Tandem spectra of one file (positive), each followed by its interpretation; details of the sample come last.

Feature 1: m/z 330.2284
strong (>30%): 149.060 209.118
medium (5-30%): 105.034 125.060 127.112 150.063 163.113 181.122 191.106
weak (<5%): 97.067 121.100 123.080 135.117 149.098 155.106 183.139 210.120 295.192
Best ion formula, uncertain: C17H32NO5+. This scan alone may not settle the call. RT 4.3 min.

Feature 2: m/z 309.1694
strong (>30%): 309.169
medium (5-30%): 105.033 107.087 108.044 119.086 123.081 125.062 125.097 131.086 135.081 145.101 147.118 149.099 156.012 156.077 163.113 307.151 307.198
Neutral losses: C6H10O4 to 163.113, C6H10O5 to 147.118. Best ion formula, uncertain: C17H25O5+. This scan alone may not settle the call. RT 4.1 min.

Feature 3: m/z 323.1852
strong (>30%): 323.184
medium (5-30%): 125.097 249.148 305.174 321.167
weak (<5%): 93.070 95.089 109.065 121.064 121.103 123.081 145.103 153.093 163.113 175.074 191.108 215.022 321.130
Neutral losses: H2O to 305.174. Assigned ions: 305.174 C18H25O4+, 249.148 C15H21O3+, 163.113 C11H15O+, 125.097 C8H13O+, 121.064 C8H9O+, 93.070 C7H9+. Best ion formula, uncertain: C18H27O5+. RT 4.1 min.

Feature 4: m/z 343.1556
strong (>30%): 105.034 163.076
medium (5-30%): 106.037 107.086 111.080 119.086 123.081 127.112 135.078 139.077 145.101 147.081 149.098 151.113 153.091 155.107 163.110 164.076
Likely formula C20H22O5 ([M+H]+, ion C20H23O5+). RT 4.4 min.
Chance of each structure for C20H22O5 [M+H]+: Di(propylene glycol) dibenzoate, CC(COCC(C)OC(=O)c1ccccc1)OC(=O)c1ccccc1: 0.21; 3-(3-benzoyloxypropoxy)propyl benzoate, O=C(OCCCOCCCOC(=O)c1ccccc1)c1ccccc1: 0.04; something else: 0.75

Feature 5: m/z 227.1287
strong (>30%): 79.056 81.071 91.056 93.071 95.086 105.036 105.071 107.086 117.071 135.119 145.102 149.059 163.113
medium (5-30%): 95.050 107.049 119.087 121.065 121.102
Neutral losses: CH2O2 + H2O to 163.113, C5H8O4 to 95.086, C6H10O4 to 81.071. Likely formula C12H18O4 ([M+H]+, ion C12H19O4+). This scan alone may not settle the call. RT 4.1 min.

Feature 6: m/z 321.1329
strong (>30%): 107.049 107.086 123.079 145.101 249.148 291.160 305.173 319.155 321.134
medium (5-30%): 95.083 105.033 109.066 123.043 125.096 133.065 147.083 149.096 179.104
Neutral losses: C6H8O6 to 145.101. Likely formula C15H22O6 ([M+Na]+, ion C15H22NaO6+). This scan alone may not settle the call. RT 4.1 min.
Chance of each structure for C15H22O6 [M+Na]+: 2-[2-[2-(2-hydroxyethoxy)ethoxy]ethoxy]ethyl benzoate, O=C(OCCOCCOCCOCCO)c1ccccc1: 0.37; something else: 0.63

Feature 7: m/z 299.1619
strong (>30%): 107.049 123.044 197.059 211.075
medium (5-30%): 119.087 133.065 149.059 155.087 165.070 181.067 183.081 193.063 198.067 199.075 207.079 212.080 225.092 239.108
Peaks explained: 211.075 C14H11O2+, 197.059 C13H9O2+, 123.044 C7H7O2+, 107.049 C7H7O+. Likely formula C19H22O3 ([M+H]+, ion C19H23O3+). RT 4.1 min.
Chance of each structure for C19H22O3 [M+H]+: Acerogenin B, Oc1ccc2cc1Oc1ccc(cc1)CCCCC(O)CC2: 0.23; acerogenin A, Oc1ccc2cc1Oc1ccc(cc1)CCC(O)CCCC2: 0.10; something else: 0.67

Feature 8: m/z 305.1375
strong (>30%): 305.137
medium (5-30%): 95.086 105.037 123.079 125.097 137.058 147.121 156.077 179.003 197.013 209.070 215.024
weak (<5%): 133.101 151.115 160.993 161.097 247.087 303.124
Best ion formula, uncertain: C15H22NaO5+. This scan alone may not settle the call. RT 3.9 min.

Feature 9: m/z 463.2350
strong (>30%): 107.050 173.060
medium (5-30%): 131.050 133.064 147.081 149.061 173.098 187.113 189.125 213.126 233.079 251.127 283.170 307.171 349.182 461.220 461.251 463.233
Peaks explained: 173.060 C11H9O2+, 147.081 C10H11O+, 131.050 C9H7O+, 107.050 C7H7O+. Tentatively OCC1OC(OC(CCCCc2ccc(O)cc2)CCc2ccc(O)cc2)C(O)C(O)C1O or a related isomer (C25H34O8, [M+H]+). RT 4.2 min.

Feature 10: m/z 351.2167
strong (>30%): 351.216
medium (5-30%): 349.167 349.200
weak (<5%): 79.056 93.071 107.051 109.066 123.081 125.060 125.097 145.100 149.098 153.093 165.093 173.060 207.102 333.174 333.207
Neutral losses: H2O to 333.207. Best ion formula, uncertain: C20H31O5+. RT 4.2 min.

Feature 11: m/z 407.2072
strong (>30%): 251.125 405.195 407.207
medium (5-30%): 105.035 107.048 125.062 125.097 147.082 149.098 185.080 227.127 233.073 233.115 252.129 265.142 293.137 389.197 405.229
Neutral losses: H2O to 389.197. Best ion formula, uncertain: C22H31O7+. This scan alone may not settle the call. RT 4.2 min.

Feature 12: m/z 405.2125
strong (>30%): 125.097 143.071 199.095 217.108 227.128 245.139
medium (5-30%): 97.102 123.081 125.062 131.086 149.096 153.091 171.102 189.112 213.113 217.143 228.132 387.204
Neutral losses: H2O to 387.204. Assigned ions: 245.139 C12H21O5+, 227.128 C12H19O4+, 125.097 C8H13O+. Best ion formula, uncertain: C19H33O9+. RT 4.4 min.

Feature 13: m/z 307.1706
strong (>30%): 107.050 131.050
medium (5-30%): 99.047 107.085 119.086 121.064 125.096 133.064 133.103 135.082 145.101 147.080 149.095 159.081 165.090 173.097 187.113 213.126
Best ion formula, uncertain: C21H23O2+. Possibly formed in the source. RT 4.1 min.

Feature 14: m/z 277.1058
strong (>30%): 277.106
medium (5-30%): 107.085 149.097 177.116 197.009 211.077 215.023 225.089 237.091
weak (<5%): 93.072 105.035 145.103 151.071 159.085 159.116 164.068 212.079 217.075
Best ion formula, uncertain: C13H18NaO5+. This scan alone may not settle the call. RT 3.9 min.

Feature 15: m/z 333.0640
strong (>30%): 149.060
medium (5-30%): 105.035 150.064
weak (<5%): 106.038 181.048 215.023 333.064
Likely Sulfadimethoxine, COc1cc(NS(=O)(=O)c2ccc(N)cc2)nc(OC)n1 (C12H14N4O4S, [M+Na]+). Likely class: Benzene and substituted derivatives. Another ion of the same compound would help confirm this. RT 3.9 min.

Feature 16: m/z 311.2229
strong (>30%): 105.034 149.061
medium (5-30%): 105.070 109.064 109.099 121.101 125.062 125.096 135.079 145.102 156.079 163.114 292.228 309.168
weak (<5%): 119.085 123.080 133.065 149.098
Main product ions: 149.061 C9H9O2+, 105.034 C7H5O+. Best ion formula, uncertain: C18H31O4+. RT 4.1 min.

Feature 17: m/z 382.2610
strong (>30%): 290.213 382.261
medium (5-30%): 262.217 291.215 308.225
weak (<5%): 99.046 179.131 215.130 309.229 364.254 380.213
Peaks explained: 308.225 C18H30NO3+, 290.213 C18H28NO2+, 262.217 C17H28NO+. Likely formula C21H35NO5 ([M+H]+, ion C21H36NO5+). RT 4.1 min.

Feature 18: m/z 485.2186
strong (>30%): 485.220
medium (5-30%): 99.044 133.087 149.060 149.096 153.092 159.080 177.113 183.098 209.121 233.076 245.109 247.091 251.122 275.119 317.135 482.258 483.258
The ion is C25H34NaO8+. Another ion of the same compound would help confirm this. RT 4.2 min.

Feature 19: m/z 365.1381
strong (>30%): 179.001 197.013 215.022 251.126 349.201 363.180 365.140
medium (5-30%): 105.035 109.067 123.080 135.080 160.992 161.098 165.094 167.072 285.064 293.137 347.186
Best ion formula, uncertain: C20H22NaO5+. Another ion of the same compound would help confirm this. RT 3.9 min.

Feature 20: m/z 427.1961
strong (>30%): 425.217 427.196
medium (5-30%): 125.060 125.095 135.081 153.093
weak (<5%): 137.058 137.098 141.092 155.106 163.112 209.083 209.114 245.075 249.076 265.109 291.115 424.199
The ion is C19H32NaO9+. Another ion of the same compound would help confirm this. RT 4.4 min.

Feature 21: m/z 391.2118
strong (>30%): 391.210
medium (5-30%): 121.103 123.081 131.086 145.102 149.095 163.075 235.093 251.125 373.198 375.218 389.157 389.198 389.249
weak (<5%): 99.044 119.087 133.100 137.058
Neutral losses: H2O to 373.198. Fragment formulas: 251.125 C14H19O4+, 149.095 C10H13O+, 123.081 C8H11O+. Best ion formula, uncertain: C22H31O6+. RT 4.3 min.
Chance of each structure for C22H30O6 [M+H]+: C=C1C(=O)OC2C(O)C(C)=CCCC(C)=CCCC3(COC(C)=O)OC3CC12: 0.14; CC=C(C)C(=O)OC1C2=C(C)C(=O)OC2(OC(C)=O)CC2CCCC(C)C21C: 0.06; CC1CC2C(C(O)CC3(C)C2CCC3(O)C(=O)O)C2(C)CC(=CO)C(=O)C=C12: 0.05; something else: 0.75

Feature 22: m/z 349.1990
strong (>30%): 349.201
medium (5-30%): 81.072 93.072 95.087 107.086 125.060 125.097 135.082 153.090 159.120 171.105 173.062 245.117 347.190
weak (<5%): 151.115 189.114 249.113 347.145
Fragment formulas: 153.090 C9H13O2+, 125.097 C8H13O+, 107.086 C8H11+. Best ion formula, uncertain: C20H29O5+. RT 4.1 min.

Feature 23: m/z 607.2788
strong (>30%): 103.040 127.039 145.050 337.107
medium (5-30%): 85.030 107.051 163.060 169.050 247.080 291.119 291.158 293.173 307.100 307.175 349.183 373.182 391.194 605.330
Main product ions: 145.050 C6H9O4+, 127.039 C6H7O3+, 103.040 C4H7O3+. Likely formula C31H42O12 ([M+H]+, ion C31H43O12+). RT 4.4 min.
Chance of each structure for C31H42O12 [M+H]+: CC(O)(CC(=O)O)CC(=O)OCC1OC(OC(CCCCc2ccc(O)cc2)CCc2ccc(O)cc2)C(O)C(O)C1O (in silico): 0.13; something else: 0.87

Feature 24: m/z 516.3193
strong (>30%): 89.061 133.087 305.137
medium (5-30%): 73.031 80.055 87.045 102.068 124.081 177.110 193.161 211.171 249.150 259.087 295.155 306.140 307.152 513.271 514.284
Best ion formula, uncertain: C26H46NO9+. This scan alone may not settle the call. Some main peaks are unassigned, so the spectrum may be mixed. RT 4.0 min.

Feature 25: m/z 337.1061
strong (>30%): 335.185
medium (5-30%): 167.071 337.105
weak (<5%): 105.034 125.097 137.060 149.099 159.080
Best ion formula, uncertain: C18H18NaO5+. This scan alone may not settle the call. Some main peaks are unassigned, so the spectrum may be mixed. RT 4.4 min.

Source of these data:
Sample origin: Homo sapiens
Mass spectrometer: maXis
Preparation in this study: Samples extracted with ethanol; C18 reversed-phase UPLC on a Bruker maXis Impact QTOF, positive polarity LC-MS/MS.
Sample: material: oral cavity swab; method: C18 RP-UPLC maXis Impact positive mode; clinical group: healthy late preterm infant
